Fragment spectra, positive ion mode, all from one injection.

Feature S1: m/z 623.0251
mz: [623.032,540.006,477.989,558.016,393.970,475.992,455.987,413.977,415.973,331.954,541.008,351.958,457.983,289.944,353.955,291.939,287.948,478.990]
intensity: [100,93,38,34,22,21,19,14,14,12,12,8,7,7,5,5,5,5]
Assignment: Likely inorganic or metal-containing ion. RT = 35 s

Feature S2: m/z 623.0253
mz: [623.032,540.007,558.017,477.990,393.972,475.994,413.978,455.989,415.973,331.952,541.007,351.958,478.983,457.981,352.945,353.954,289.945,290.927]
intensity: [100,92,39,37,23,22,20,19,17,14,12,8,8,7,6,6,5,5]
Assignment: Likely inorganic or metal-containing ion. RT = 67 s

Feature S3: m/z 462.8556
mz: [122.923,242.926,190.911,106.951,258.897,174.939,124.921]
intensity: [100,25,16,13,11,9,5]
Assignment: Likely inorganic or metal-containing ion. RT = 71 s

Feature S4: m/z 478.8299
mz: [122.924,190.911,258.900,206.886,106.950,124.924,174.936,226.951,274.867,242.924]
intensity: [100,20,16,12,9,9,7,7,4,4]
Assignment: Likely inorganic or metal-containing ion. RT = 72 s

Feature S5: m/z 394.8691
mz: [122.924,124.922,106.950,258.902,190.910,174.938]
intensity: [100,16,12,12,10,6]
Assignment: Likely inorganic or metal-containing ion. RT = 73 s

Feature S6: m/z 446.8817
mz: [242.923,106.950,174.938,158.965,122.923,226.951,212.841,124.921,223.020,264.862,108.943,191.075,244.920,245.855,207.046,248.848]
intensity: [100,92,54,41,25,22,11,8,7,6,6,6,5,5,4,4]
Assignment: Likely inorganic or metal-containing ion. RT = 73 s

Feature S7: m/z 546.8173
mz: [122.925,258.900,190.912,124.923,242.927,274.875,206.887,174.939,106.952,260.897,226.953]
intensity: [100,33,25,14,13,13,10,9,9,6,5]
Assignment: Likely inorganic or metal-containing ion. RT = 78 s

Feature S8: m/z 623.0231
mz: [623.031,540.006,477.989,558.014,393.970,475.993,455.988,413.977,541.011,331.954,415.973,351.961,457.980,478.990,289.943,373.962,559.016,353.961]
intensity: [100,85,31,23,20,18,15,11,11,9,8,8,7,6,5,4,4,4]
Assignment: Likely inorganic or metal-containing ion. RT = 101 s

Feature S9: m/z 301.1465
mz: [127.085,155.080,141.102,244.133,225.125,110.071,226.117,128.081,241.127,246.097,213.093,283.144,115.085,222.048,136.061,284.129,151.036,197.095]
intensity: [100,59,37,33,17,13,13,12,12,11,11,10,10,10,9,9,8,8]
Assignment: Precursor loses C2H4O2 to 241.127, C2H5NO2 to 226.117. Low-mass fragments fit 115.085 C5H11N2O+. RT = 134 s

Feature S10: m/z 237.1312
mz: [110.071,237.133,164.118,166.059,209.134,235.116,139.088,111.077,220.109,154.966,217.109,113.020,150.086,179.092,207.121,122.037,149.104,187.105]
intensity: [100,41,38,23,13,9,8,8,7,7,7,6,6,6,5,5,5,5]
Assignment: Low-mass fragments fit 139.088 C7H11N2O+. Formula candidates: C9H18N4NaO2+, score 0.08. RT = 182 s

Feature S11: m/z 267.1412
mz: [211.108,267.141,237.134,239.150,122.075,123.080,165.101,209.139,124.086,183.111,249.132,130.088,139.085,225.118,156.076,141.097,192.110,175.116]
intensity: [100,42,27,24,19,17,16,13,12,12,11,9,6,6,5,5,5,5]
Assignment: Tentative composition C15H23O2S+. This spectrum alone may not be enough to confirm it. Some main peaks are unassigned, so the spectrum may be mixed. RT = 183 s

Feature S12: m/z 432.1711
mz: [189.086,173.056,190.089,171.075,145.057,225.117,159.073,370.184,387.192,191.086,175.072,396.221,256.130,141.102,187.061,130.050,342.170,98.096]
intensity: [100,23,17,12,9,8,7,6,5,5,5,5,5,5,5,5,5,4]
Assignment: Unknown. RT = 192 s

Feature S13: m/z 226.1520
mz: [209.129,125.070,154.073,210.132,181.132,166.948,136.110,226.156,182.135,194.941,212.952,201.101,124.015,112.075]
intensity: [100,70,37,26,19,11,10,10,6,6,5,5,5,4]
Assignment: Ion C11H20N3O2+, likely [M+H]+ of C11H19N3O2; structure open. Likely class: Carboxylic acids and derivatives. RT = 234 s.
Possible structures for C11H19N3O2 [M+H]+ (probability): NCCCCC1NC(=O)C2CCCN2C1=O, p=39% | none of these, p=61%
Peak assignments: 226.156: C11H20N3O2+ (precursor) | 209.129: C11H17N2O2+ (loss of NH3) | 181.132: C10H17N2O+ (loss of CH3NO) | 125.070: C6H9N2O+ (loss of C5H11NO) | 112.075: C6H10NO+ (loss of C5H10N2O)

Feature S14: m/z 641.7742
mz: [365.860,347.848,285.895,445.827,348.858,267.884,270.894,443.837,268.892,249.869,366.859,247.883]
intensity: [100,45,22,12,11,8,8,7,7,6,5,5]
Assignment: Likely inorganic or metal-containing ion. RT = 253 s

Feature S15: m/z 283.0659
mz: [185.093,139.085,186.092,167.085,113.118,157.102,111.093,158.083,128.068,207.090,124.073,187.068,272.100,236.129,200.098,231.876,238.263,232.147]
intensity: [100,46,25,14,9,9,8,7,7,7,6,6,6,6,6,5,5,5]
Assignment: Formula candidates: C14H11N4OS+, score 0.17. RT = 275 s

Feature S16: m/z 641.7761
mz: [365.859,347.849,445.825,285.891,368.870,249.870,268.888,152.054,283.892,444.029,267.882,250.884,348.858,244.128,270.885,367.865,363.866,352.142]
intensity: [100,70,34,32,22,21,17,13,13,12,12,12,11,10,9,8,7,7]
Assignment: Likely inorganic or metal-containing ion. This scan alone may not settle the call. RT = 287 s

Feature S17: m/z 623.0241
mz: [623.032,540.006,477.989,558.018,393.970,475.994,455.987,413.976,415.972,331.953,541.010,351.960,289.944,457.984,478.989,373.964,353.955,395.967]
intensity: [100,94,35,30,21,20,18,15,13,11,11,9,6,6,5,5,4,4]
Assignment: Likely inorganic or metal-containing ion. RT = 290 s

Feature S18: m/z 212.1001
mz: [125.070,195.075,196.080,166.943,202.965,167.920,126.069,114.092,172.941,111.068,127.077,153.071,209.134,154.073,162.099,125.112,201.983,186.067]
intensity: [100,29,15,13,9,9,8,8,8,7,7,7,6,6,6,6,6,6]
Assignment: Formula candidates: C7H15N3NaO3+, score 0.25. RT = 349 s

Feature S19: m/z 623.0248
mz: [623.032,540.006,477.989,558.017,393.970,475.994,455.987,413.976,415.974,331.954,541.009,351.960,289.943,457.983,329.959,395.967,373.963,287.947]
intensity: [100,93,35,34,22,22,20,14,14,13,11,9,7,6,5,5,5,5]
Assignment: Likely inorganic or metal-containing ion. RT = 351 s

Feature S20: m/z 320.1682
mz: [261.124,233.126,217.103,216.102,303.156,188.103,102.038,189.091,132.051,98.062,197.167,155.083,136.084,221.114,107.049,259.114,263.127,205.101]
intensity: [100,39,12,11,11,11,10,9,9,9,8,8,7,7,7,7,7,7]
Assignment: Tentative composition C15H22N5O3+. This scan alone may not settle the call. RT = 371 s.
Possible structures for C15H21N5O3 [M+H]+ (probability): N=C(N)NCCCC1NC(=O)C(Cc2ccc(O)cc2)NC1=O, p=41% | none of these, p=59%
Peak assignments: 261.124: C14H17N2O3+ (loss of CH5N3) | 233.126: C13H17N2O2+ (loss of C2H5N3O) | 216.102: C13H14NO2+ (loss of C2H8N4O) | 189.091: C12H13O2+ (loss of C3H9N5O) | 188.103: C7H14N3O3+ (loss of C8H8N2) | 155.083: C7H11N2O2+ (loss of C8H11N3O) | 107.049: C7H7O+

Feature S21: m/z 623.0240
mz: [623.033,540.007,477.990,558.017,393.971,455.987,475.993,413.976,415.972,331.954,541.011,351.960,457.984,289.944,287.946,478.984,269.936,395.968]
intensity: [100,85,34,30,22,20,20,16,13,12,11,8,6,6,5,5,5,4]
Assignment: Likely inorganic or metal-containing ion. RT = 416 s

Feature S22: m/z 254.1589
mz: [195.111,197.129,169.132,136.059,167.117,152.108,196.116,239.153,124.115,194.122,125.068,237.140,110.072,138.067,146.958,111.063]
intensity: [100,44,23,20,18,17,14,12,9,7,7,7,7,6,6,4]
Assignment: Tentative composition C11H20N5O2+. This scan alone may not settle the call. RT = 461 s.
Possible structures for C11H19N5O2 [M+H]+ (probability): Verpacamide A, NC(N)=NCCCC1NC(=O)C2CCCN2C1=O, p=39% | none of these, p=61%
Peak assignments: 197.129: C10H17N2O2+ (loss of CH3N3) | 169.132: C9H17N2O+ (loss of C2H3N3O) | 152.108: C9H14NO+ (loss of C2H6N4O) | 138.067: C6H8N3O+ (loss of C5H12N2O) | 110.072: C5H8N3+ (loss of C6H12N2O2)

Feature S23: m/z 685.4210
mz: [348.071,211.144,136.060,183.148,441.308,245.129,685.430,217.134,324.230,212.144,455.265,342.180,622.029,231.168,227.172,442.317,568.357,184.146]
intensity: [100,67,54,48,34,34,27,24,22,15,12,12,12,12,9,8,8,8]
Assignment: Tentative composition C36H57N6O7+. This scan alone may not settle the call. RT = 550 s.
Peak assignments: 685.430: C36H57N6O7+ (precursor) | 348.071: C17H10N5O4+ | 245.129: C14H17N2O2+ | 231.168: C11H23N2O3+ | 217.134: C13H17N2O+ | 212.144: C15H18N+ | 211.144: C11H19N2O2+ | 184.146: C9H18N3O+ | 183.148: C10H19N2O+

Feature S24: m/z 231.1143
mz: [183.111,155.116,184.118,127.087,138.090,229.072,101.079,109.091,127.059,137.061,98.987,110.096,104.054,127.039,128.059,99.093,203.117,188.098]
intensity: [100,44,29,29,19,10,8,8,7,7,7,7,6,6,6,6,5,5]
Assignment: [M+H]+ of C10H18N2O2S; a weak lead is 3-(2-methylsulfanylethyl)-6-propan-2-ylpiperazine-2,5-dione, CSCCC1NC(=O)C(C(C)C)NC1=O or something close to it. This scan alone may not settle the call. RT = 552 s.
Possible structures for C10H18N2O2S [M+H]+ (probability): 3-(2-methylsulfanylethyl)-6-propan-2-ylpiperazine-2,5-dione, CSCCC1NC(=O)C(C(C)C)NC1=O, p=61% | none of these, p=39%
Peak assignments: 183.111: C9H15N2O2+ (loss of CH4S) | 155.116: C8H15N2O+ (loss of C2H4OS) | 138.090: C8H12NO+ (loss of C2H7NOS) | 137.061: C8H9O2+ (loss of C2H10N2S) | 127.087: C6H11N2O+ (loss of C4H8OS) | 127.059: C7H11S+ (loss of C3H8N2O2) | 110.096: C7H12N+ (loss of C3H7NO2S) | 104.054: C4H10NS+ (loss of C6H9NO2) | 99.093: C5H11N2+ (loss of C5H8O2S)

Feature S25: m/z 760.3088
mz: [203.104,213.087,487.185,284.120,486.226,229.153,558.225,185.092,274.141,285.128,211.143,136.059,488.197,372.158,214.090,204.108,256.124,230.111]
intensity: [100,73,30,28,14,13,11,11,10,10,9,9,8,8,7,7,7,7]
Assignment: Ion C34H46N7O13+, likely [M+H]+ of C34H45N7O13; structure open. RT = 554 s.
Possible structures for C34H45N7O13 [M+H]+ (probability): CC(NC(=O)C(CC(=O)O)NC(=O)C1CCCN1C(=O)C(Cc1ccc(O)cc1)NC(=O)C1CCC(=O)N1)C(=O)N1CCCC1C(=O)NC(CO)C(=O)O (in silico), p=17% | none of these, p=83%
Peak assignments: 256.124: C6H18N5O6+ | 229.153: C11H21N2O3+ | 211.143: C11H19N2O2+ | 185.092: C8H13N2O3+ | 136.059: C4H10NO4+

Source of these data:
Species named by the depositors: Colostethus panamansis
Instrument: maXis
Medium: R2A broth
Setting: ventral skin
Extract: ethyl acetate
Data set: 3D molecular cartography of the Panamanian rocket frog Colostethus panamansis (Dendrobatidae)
